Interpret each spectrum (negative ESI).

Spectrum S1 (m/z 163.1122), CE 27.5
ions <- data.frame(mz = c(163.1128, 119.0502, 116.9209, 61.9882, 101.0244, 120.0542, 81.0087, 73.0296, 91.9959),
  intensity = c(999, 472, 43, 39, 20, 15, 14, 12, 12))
C11H15O-; most likely C11H16O as [M-H]-. No structure assigned.
Chance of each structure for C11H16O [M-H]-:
2-(1-Methylbutyl)phenol, CCCC(C)c1ccccc1O: 0.16
something else: 0.84
Fragment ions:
119.0502 = C8H7O-
163.1128 = precursor

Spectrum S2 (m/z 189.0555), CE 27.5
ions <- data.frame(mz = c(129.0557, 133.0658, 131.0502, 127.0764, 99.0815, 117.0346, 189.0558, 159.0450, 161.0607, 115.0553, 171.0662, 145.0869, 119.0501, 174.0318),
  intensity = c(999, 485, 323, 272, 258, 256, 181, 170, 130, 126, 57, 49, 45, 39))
C11H9O3-; most likely C11H10O3 as [M-H]-. No structure assigned.

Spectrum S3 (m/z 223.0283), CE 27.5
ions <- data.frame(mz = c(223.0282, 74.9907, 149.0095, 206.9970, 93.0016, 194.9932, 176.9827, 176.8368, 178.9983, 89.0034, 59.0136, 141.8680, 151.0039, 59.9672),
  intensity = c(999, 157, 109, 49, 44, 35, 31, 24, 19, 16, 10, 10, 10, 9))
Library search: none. Ranked ion formulas (unconfirmed): C7H11O6S- (65% of fragment height). Top candidate: [M-H]- of C7H12O6S. Assuming C7H11O6S-: fragments: 206.9970 C6H7O6S-, 149.0095 C4H5O6-, 93.0016 C2H5O2S-, 74.9907 C2H3OS-, 59.0136 C2H3O2-.

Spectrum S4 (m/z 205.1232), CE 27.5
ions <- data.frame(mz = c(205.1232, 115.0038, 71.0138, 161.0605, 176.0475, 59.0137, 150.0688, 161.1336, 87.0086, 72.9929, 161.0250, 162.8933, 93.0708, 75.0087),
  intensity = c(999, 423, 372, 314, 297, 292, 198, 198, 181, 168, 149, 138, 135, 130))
Ion formula C13H17O2-; adduct and structure open.

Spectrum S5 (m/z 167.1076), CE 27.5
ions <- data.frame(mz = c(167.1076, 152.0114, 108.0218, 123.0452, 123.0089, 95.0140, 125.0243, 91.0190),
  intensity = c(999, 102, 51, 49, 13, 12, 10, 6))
Ion formula C10H15O2-; adduct and structure open.

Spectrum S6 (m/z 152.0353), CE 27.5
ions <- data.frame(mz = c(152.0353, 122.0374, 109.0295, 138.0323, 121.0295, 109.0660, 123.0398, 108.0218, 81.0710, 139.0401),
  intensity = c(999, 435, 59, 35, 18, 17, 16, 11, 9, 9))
Ion formula C7H6NO3-; adduct and structure open.

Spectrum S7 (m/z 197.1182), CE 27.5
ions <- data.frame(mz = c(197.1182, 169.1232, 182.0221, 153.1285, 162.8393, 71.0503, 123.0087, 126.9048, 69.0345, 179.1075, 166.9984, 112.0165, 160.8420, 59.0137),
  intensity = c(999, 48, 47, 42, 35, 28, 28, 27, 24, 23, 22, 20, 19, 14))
Best ion formula, uncertain: C11H17O3-.
Fragment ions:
59.0137 = C2H3O2-
69.0345 = C4H5O-
71.0503 = C4H7O-
112.0165 = C5H4O3-•
153.1285 = C10H17O-
169.1232 = C10H17O2-
179.1075 = C11H15O2-
197.1182 = precursor

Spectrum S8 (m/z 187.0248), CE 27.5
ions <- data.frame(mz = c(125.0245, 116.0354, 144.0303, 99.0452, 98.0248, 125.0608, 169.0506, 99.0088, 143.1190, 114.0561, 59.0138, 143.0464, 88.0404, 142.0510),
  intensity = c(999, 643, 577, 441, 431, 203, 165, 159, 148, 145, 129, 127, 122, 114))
C7H7O6-; most likely C7H8O6 as [M-H]-. No structure assigned. Some main peaks are unassigned, so the spectrum may be mixed.

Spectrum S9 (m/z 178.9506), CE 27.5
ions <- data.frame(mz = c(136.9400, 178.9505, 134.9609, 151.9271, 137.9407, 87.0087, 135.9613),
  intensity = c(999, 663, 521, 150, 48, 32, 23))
Reads as inorganic or metal-containing ion.

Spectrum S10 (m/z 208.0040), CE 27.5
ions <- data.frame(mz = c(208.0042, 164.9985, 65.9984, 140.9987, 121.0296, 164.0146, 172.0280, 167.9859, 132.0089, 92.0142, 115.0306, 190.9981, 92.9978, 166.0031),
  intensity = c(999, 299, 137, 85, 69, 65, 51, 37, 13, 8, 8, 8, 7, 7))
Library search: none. No confident formula. Mass differences fit HCl to 172.0280, HNCO to 164.9985, CO2 to 164.0146.

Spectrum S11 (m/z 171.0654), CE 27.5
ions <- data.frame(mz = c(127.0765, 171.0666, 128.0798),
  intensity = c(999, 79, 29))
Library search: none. No confident formula. Mass differences fit CO2 to 127.0765. By mass alone: 127.0765 C7H11O2-.

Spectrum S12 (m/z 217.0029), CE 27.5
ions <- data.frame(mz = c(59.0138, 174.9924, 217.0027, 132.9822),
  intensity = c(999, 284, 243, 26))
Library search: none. No confident formula. Mass differences fit C2H2O to 174.9924. By mass alone: 59.0138 C2H3O2-.

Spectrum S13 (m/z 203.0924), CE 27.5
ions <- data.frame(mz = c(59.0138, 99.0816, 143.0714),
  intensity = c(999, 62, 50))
C9H15O5-; most likely C9H16O5 as [M-H]-. No structure assigned.
Fragment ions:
59.0138 = C2H3O2-
99.0816 = C6H11O-
143.0714 = C7H11O3-

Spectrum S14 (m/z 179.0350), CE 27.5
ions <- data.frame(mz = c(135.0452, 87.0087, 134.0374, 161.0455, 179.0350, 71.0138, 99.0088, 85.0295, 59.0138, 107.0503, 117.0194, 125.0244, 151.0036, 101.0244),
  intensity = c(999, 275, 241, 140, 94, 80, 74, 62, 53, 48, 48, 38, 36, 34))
[M-H]- of C9H8O4, probably Caffeic acid, O=C(O)C=Cc1ccc(O)c(O)c1. Class: Cinnamic acids and derivatives.
Chance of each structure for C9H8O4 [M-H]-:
Caffeic acid, O=C(O)C=Cc1ccc(O)c(O)c1: 0.83
something else: 0.17
Fragment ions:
59.0138 = C2H3O2- acetate or sugar cross-ring ion
71.0138 = C3H3O2-
87.0087 = C3H3O3-
99.0088 = C4H3O3-
107.0503 = C7H7O-
134.0374 = C8H6O2-•
135.0452 = C8H7O2-
179.0350 = precursor

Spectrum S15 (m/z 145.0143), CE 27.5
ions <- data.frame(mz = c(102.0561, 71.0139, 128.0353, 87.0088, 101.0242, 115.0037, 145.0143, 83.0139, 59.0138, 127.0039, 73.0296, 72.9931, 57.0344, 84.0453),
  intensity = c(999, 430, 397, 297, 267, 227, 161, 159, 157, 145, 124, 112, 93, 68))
C5H5O5-; most likely C5H6O5 as [M-H]-. No structure assigned.
Chance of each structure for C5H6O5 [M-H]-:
3-hydroxy-3-(hydroxymethyl)oxolane-2,5-dione, O=C1CC(O)(CO)C(=O)O1: 0.08
3,4-dihydroxy-5-oxooxolane-2-carbaldehyde, O=CC1OC(=O)C(O)C1O: 0.07
2,5-dihydroxy-3,4-dioxopentanal, O=CC(O)C(=O)C(=O)CO: 0.06
something else: 0.79
Fragment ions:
57.0344 = C3H5O-
59.0138 = C2H3O2-
71.0139 = C3H3O2-
72.9931 = C2HO3-
73.0296 = C3H5O2-
83.0139 = C4H3O2-
87.0088 = C3H3O3-
101.0242 = C4H5O3-
115.0037 = C4H3O4-
127.0039 = C5H3O4-
145.0143 = precursor

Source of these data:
Study organism: Bletilla striata
Instrument: Q Exactive
Title: Reference metabolome of Bletilla striata, several tissues, redundant spectra removed
